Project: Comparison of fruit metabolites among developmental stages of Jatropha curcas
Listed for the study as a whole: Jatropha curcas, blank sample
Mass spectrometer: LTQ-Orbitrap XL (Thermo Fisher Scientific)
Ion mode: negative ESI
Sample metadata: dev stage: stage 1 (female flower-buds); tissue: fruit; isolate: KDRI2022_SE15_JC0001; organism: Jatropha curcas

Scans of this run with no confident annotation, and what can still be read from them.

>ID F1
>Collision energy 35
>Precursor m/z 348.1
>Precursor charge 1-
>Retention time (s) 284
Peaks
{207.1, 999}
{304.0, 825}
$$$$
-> Tentative composition C16H18N3O4S-. This scan alone may not settle the call.

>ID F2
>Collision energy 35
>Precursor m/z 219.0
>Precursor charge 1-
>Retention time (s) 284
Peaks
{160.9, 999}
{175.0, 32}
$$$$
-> Tentative composition C8H5Cl2O3-.

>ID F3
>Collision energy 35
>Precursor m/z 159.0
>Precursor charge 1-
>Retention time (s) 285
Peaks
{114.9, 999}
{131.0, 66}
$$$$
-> Likely inorganic or metal-containing ion. This scan alone may not settle the call. Estimated probability 0.78.
